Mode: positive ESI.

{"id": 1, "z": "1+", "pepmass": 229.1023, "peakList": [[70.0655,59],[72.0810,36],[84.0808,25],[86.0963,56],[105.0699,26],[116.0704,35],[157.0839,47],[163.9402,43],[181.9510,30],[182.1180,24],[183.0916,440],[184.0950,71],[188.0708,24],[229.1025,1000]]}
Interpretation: Low-mass fragments fit 116.0704 C5H10NO2+, 105.0699 C8H9+, 86.0963 C5H12N+, 84.0808 C5H10N+, 72.0810 C4H10N+, 70.0655 C4H8N+. RT 114 s.

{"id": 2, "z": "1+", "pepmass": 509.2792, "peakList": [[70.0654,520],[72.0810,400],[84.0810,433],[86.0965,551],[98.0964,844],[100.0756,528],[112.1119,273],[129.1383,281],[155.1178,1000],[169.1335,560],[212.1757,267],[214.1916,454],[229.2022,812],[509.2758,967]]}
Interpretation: Low-mass fragments fit 129.1383 C7H17N2+, 112.1119 C7H14N+, 98.0964 C6H12N+, 86.0965 C5H12N+, 84.0810 C5H10N+, 72.0810 C4H10N+, 70.0654 C4H8N+. Often a marker: 86.0965 (leucine or isoleucine immonium), 84.0810 (lysine or pipecolate immonium), 70.0654 (proline immonium); isomers are possible. RT 112 s.

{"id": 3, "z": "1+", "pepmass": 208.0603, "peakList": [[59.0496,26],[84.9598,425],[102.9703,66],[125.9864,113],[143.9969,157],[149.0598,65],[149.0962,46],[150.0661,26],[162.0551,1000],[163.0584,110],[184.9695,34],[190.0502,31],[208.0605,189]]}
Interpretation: Ion C10H10NO4+, likely [M+H]+ of C10H9NO4; structure open. Confidence 0.88. RT 109 s.
Annotated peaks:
- 208.0605: C10H10NO4+ (precursor)
- 162.0551: C9H8NO2+ (CH2O2 lost)
- 149.0598: C9H9O2+ (CHNO2 lost)

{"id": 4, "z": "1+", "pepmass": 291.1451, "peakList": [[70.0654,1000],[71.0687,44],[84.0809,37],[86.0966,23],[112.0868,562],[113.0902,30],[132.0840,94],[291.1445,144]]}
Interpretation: Ranked ion formulas (unconfirmed): C14H19N4O3+ (75% of fragment height). The first would be C14H18N4O3 as [M+H]+. Under C14H19N4O3+: main product ions: 112.0868 C5H10N3+, 70.0654 C4H8N+. RT 113 s.

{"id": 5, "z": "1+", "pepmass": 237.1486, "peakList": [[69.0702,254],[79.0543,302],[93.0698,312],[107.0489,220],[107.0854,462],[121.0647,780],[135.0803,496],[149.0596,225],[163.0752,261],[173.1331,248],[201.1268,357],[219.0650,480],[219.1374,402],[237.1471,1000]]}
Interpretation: Mass differences fit H2O to 219.1374, 2 H2O to 201.1268, CH2O2 + H2O to 173.1331. Low-mass fragments fit 173.1331 C13H17+, 107.0854 C8H11+, 93.0698 C7H9+, 79.0543 C6H7+, 69.0702 C5H9+. RT 112 s.

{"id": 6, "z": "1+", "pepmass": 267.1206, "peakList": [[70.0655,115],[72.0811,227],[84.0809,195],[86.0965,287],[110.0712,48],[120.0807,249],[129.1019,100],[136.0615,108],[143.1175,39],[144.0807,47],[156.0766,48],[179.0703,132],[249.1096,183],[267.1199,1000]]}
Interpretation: Mass differences fit H2O to 249.1096. Low-mass fragments fit 144.0807 C10H10N+, 120.0807 C8H10N+, 86.0965 C5H12N+, 84.0809 C5H10N+, 72.0811 C4H10N+, 70.0655 C4H8N+. Often a marker: 120.0807 (phenylalanine immonium), 86.0965 (leucine or isoleucine immonium), 84.0809 (lysine or pipecolate immonium); isomers are possible. RT 110 s.

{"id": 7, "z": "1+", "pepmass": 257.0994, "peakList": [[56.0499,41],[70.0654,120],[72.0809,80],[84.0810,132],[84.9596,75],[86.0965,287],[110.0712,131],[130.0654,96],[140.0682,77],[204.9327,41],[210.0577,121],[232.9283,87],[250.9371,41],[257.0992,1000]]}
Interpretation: Low-mass fragments fit 130.0654 C9H8N+, 86.0965 C5H12N+, 84.0810 C5H10N+, 72.0809 C4H10N+, 70.0654 C4H8N+, 56.0499 C3H6N+. Often a marker: 130.0654 (indole methylene), 86.0965 (leucine or isoleucine immonium), 84.0810 (lysine or pipecolate immonium); isomers are possible. RT 113 s.

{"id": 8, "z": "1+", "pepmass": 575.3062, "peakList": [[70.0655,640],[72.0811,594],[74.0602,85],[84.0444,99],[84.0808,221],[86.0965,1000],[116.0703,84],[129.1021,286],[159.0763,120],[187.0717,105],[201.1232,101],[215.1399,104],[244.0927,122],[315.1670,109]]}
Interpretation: Ion C24H43N6O10+, likely [M+H]+ of C24H42N6O10; structure open. This scan alone may not settle the call. Confidence 0.77. RT 109 s.
Annotated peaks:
- 244.0927: C9H14N3O5+
- 215.1399: C10H19N2O3+
- 201.1232: C9H17N2O3+
- 159.0763: C6H11N2O3+
- 129.1021: C6H13N2O+
- 116.0703: C5H10NO2+
- 86.0965: C5H12N+
- 84.0808: C5H10N+
- 84.0444: C4H6NO+
- 74.0602: C3H8NO+
- 72.0811: C4H10N+
- 70.0655: C4H8N+

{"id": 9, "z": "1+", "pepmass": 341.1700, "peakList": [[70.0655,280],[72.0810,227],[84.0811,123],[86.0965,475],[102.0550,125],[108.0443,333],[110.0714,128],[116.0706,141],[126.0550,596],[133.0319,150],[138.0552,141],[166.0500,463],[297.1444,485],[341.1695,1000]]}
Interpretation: The ion is C16H25N2O6+. This scan alone may not settle the call. Confidence 0.92. RT 109 s.
Annotated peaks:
- 341.1695: C16H25N2O6+ (precursor)
- 297.1444: C14H21N2O5+ (C2H4O lost)
- 166.0500: C8H8NO3+ (C8H17NO3 lost)
- 138.0552: C7H8NO2+
- 126.0550: C6H8NO2+
- 116.0706: C5H10NO2+
- 108.0443: C6H6NO+
- 102.0550: C4H8NO2+
- 86.0965: C5H12N+
- 84.0811: C5H10N+
- 72.0810: C4H10N+
- 70.0655: C4H8N+

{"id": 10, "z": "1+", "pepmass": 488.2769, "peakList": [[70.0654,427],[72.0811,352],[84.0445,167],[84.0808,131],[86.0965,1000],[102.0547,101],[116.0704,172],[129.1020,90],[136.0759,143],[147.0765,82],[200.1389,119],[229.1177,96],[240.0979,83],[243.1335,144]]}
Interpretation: Best ion formula, uncertain: C22H44NNaO7P+. The call may need more than this one scan. Confidence 0.55. RT 113 s.
Annotated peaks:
- 136.0759: C8H10NO+
- 116.0704: C5H10NO2+
- 102.0547: C4H8NO2+
- 86.0965: C5H12N+
- 84.0808: C5H10N+
- 84.0445: C4H6NO+
- 72.0811: C4H10N+
- 70.0654: C4H8N+

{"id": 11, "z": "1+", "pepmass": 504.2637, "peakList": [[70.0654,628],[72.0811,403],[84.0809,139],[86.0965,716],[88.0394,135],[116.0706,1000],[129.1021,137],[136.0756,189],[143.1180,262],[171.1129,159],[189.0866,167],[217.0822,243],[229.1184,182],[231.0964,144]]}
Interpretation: Best ion formula, uncertain: C21H38N5O9+. Confidence 0.59. RT 112 s.
Annotated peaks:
- 229.1184: C10H17N2O4+
- 217.0822: C8H13N2O5+
- 189.0866: C7H13N2O4+
- 171.1129: C8H15N2O2+
- 143.1180: C7H15N2O+
- 136.0756: C8H10NO+
- 129.1021: C6H13N2O+
- 116.0706: C5H10NO2+
- 88.0394: C3H6NO2+
- 86.0965: C5H12N+
- 84.0809: C5H10N+
- 72.0811: C4H10N+
- 70.0654: C4H8N+

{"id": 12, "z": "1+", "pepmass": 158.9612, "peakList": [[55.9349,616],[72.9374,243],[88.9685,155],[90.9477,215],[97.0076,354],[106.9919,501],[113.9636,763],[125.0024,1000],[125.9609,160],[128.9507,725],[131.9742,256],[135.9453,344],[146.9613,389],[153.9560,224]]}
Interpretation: Likely inorganic or metal-containing ion. Confidence 0.80. RT 113 s.

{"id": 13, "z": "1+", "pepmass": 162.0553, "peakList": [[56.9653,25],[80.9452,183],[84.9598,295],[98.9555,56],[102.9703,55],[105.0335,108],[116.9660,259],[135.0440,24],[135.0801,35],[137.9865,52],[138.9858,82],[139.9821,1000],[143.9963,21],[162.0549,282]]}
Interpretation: The ion is C9H8NO2+. Possibly formed in the source. Much of the strong signal is not assigned to this ion. RT 110 s.

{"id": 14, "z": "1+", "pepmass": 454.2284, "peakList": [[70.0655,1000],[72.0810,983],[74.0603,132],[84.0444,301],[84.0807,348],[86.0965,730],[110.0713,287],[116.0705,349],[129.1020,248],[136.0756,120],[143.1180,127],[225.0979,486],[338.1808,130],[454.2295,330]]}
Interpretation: Low-mass fragments fit 116.0705 C5H10NO2+, 86.0965 C5H12N+, 84.0807 C5H10N+, 84.0444 C4H6NO+, 74.0603 C3H8NO+, 72.0810 C4H10N+, 70.0655 C4H8N+. Often a marker: 86.0965 (leucine or isoleucine immonium), 84.0807 (lysine or pipecolate immonium), 84.0444 (glutamate or glutamine fragment); isomers are possible. RT 108 s.

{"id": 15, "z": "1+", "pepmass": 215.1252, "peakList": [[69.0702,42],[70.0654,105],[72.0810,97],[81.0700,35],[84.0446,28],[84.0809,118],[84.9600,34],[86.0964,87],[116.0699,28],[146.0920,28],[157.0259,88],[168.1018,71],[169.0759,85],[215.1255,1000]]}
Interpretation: Low-mass fragments fit 86.0964 C5H12N+, 84.0809 C5H10N+, 72.0810 C4H10N+, 70.0654 C4H8N+. Often a marker: 86.0964 (leucine or isoleucine immonium), 84.0809 (lysine or pipecolate immonium), 70.0654 (proline immonium); isomers are possible. RT 109 s.

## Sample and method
Organism or sample type: Mus musculus
Mass spectrometer: Q Exactive
Study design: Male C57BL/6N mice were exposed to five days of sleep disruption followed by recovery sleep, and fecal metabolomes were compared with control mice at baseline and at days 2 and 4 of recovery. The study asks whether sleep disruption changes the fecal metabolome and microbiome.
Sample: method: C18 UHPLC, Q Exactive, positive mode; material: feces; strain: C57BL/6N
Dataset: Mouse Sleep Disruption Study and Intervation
